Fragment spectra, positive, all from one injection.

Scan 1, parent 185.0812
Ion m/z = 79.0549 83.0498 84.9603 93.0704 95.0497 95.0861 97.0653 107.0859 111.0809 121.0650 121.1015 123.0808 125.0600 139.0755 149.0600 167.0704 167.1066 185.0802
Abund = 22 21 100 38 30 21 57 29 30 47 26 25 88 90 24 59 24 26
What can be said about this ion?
Likely formula C9H12O4 ([M+H]+, ion C9H13O4+). RT = 1.3 min.
Fragment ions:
- m/z 185.0802 C9H13O4+ precursor
- m/z 167.0704 C9H11O3+ (loss of H2O)
- m/z 149.0600 C9H9O2+ (loss of 2 H2O)
- m/z 139.0755 C8H11O2+ (loss of CH2O2)
- m/z 125.0600 C7H9O2+ (loss of C2H4O2)
- m/z 121.0650 C8H9O+ (loss of CH2O2 + H2O)
- m/z 111.0809 C7H11O+ (loss of C2H2O3)
- m/z 107.0859 C8H11+ (loss of CH2O4)
- m/z 97.0653 C6H9O+ (loss of C3H4O3)
- m/z 95.0861 C7H11+ (loss of C2H2O4)
- m/z 95.0497 C6H7O+ (loss of C3H6O3)
- m/z 93.0704 C7H9+ (loss of C2H4O4)
- m/z 83.0498 C5H7O+
- m/z 79.0549 C6H7+

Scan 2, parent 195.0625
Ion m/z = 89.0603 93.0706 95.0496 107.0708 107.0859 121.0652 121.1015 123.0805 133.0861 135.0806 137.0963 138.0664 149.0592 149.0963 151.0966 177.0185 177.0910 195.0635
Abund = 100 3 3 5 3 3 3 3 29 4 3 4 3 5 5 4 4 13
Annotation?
Tentative composition C8H12NaO4+. The call may need more than this one scan. RT = 1.3 min.
Fragment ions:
- m/z 195.0635 C8H12NaO4+ precursor
- m/z 107.0708 C4H11O3+ (loss of C4HNaO)
- m/z 89.0603 C4H9O2+

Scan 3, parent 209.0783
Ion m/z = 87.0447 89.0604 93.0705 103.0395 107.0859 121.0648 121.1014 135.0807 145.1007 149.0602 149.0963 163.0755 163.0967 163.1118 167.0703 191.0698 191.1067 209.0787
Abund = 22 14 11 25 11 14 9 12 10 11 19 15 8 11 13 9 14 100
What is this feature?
Tentative composition C9H14NaO4+. The call may need more than this one scan. RT = 1.4 min.
Fragment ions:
- m/z 209.0787 C9H14NaO4+ precursor
- m/z 167.0703 C9H11O3+ (loss of H3NaO)
- m/z 149.0602 C9H9O2+ (loss of H5NaO2)
- m/z 121.0648 C8H9O+ (loss of CH5NaO3)
- m/z 107.0859 C8H11+
- m/z 103.0395 C4H7O3+
- m/z 93.0705 C7H9+
- m/z 89.0604 C4H9O2+
- m/z 87.0447 C4H7O2+

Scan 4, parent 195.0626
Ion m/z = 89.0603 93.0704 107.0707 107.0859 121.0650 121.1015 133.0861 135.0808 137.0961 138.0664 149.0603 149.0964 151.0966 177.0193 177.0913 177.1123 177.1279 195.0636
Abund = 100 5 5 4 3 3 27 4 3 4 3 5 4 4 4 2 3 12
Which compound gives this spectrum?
Tentative composition C6H15N2OS2+. A better scan would help confirm this. Much of the strong signal is not assigned to this ion. RT = 1.4 min

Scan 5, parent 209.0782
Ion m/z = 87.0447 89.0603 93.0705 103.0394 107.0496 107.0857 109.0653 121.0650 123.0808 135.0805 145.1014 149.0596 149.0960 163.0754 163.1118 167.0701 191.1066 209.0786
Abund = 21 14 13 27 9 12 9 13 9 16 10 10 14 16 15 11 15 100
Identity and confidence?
Tentative composition C9H14NaO4+. The call may need more than this one scan. RT = 1.2 min.
Fragment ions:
- m/z 209.0786 C9H14NaO4+ precursor
- m/z 167.0701 C9H11O3+ (loss of H3NaO)
- m/z 149.0596 C9H9O2+ (loss of H5NaO2)
- m/z 121.0650 C8H9O+ (loss of CH5NaO3)
- m/z 109.0653 C7H9O+
- m/z 107.0857 C8H11+
- m/z 107.0496 C7H7O+
- m/z 103.0394 C4H7O3+
- m/z 93.0705 C7H9+
- m/z 89.0603 C4H9O2+
- m/z 87.0447 C4H7O2+

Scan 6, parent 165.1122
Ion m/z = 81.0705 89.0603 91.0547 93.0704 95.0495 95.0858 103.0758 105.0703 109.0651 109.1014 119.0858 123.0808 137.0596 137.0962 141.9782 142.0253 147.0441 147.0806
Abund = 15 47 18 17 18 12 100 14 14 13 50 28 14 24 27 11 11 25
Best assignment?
[M+H]+ of C7H16O4; a weak lead is Triethylene glycol monomethyl ether, COCCOCCOCCO or something close to it. RT = 1.4 min

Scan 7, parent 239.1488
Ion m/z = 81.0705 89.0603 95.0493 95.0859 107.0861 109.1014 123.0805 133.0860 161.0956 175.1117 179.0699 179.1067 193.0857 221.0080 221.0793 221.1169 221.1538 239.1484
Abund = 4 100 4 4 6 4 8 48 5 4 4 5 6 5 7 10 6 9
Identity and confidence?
Likely pentaethylene glycol, OCCOCCOCCOCCOCCO (C10H22O6, [M+H]+). Class: Organooxygen compounds. RT = 1.4 min.
Fragment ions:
- m/z 239.1484 C10H23O6+ precursor
- m/z 109.1014 C8H13+
- m/z 107.0861 C8H11+
- m/z 95.0859 C7H11+
- m/z 95.0493 C6H7O+
- m/z 89.0603 C4H9O2+
- m/z 81.0705 C6H9+
Structure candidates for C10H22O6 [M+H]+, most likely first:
- pentaethylene glycol, OCCOCCOCCOCCOCCO (81%)
- other (19%)

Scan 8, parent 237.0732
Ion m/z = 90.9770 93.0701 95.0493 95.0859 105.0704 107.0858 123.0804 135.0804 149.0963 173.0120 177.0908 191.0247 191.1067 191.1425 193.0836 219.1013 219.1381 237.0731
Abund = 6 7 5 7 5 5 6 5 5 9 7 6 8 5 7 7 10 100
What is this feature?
Likely formula C10H14O5 ([M+Na]+, ion C10H14NaO5+). A better scan would help confirm this. RT = 1.2 min.
Fragment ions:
- m/z 237.0731 C10H14NaO5+ precursor
- m/z 193.0836 C9H14NaO3+ (loss of CO2)
- m/z 107.0858 C8H11+
- m/z 105.0704 C8H9+
- m/z 95.0859 C7H11+
- m/z 95.0493 C6H7O+
- m/z 93.0701 C7H9+

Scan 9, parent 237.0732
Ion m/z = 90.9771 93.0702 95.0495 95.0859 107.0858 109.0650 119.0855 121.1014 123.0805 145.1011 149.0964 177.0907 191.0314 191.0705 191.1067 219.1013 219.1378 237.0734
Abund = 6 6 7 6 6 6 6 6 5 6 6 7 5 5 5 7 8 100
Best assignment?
Likely formula C10H14O5 ([M+Na]+, ion C10H14NaO5+). RT = 1.3 min.
Fragment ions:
- m/z 237.0734 C10H14NaO5+ precursor
- m/z 191.0314 C8H8NaO4+ (loss of C2H6O)
- m/z 119.0855 C9H11+
- m/z 109.0650 C7H9O+
- m/z 107.0858 C8H11+
- m/z 95.0859 C7H11+
- m/z 95.0495 C6H7O+
- m/z 93.0702 C7H9+

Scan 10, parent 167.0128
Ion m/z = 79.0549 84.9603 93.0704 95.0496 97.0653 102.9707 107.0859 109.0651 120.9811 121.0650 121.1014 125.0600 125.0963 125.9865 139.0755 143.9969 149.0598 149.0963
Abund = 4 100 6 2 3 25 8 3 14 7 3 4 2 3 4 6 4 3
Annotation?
Likely inorganic or metal-containing ion. RT = 1.3 min

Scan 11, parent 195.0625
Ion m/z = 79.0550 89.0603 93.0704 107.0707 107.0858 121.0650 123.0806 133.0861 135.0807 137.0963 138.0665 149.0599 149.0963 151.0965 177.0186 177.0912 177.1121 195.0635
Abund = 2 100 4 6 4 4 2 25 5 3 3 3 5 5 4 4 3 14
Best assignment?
Tentative composition C8H12NaO4+. The call may need more than this one scan. RT = 1.3 min.
Fragment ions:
- m/z 195.0635 C8H12NaO4+ precursor
- m/z 107.0707 C4H11O3+ (loss of C4HNaO)
- m/z 89.0603 C4H9O2+

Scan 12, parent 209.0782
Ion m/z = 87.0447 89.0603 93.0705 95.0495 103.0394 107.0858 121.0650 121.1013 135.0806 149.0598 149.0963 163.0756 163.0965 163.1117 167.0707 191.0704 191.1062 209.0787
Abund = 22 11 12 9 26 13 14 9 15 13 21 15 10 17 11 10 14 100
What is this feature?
Tentative composition C9H14NaO4+. The call may need more than this one scan. RT = 1.3 min.
Fragment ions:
- m/z 209.0787 C9H14NaO4+ precursor
- m/z 167.0707 C9H11O3+ (loss of H3NaO)
- m/z 149.0598 C9H9O2+ (loss of H5NaO2)
- m/z 121.0650 C8H9O+ (loss of CH5NaO3)
- m/z 107.0858 C8H11+
- m/z 103.0394 C4H7O3+
- m/z 95.0495 C6H7O+
- m/z 93.0705 C7H9+
- m/z 89.0603 C4H9O2+
- m/z 87.0447 C4H7O2+

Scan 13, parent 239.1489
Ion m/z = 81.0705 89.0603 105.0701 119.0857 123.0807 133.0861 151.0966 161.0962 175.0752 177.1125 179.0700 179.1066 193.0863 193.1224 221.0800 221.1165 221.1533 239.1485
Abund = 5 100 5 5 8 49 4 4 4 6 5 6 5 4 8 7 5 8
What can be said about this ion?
[M+H]+ of C10H22O6; a weak lead is pentaethylene glycol, OCCOCCOCCOCCOCCO or something close to it. RT = 1.3 min.
Fragment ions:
- m/z 239.1485 C10H23O6+ precursor
- m/z 177.1125 C8H17O4+ (loss of C2H6O2)
- m/z 151.0966 C6H15O4+ (loss of C4H8O2)
- m/z 119.0857 C9H11+
- m/z 105.0701 C8H9+
- m/z 89.0603 C4H9O2+
- m/z 81.0705 C6H9+
Structure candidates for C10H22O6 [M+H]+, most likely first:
- pentaethylene glycol, OCCOCCOCCOCCOCCO (43%)
- other (57%)

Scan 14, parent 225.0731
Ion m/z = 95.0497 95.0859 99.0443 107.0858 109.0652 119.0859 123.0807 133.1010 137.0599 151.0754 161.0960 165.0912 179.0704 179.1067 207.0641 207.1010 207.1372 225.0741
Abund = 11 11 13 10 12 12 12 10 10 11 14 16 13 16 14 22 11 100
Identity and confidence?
Tentative composition C9H14NaO5+. RT = 1.3 min.
Fragment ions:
- m/z 225.0741 C9H14NaO5+ precursor
- m/z 207.0641 C9H12NaO4+ (loss of H2O)
- m/z 151.0754 C9H11O2+ (loss of H3NaO3)
- m/z 137.0599 C8H9O2+ (loss of CH5NaO3)
- m/z 109.0652 C7H9O+
- m/z 107.0858 C8H11+
- m/z 99.0443 C5H7O2+
- m/z 95.0859 C7H11+
- m/z 95.0497 C6H7O+

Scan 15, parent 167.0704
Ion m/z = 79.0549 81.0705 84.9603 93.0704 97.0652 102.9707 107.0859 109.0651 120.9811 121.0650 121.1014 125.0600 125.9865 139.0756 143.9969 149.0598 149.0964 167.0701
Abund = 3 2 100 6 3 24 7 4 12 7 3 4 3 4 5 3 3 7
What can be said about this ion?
Likely formula C9H10O3 ([M+H]+, ion C9H11O3+). Much of the strong signal is not assigned to this ion. RT = 1.3 min

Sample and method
Source given for the study: Lingulodinium
Acquired on: Q Exactive
Run details: method: positive mode; setting: coastal pier, red tide bloom; material: sea spray aerosol (PPL extracted)
Project: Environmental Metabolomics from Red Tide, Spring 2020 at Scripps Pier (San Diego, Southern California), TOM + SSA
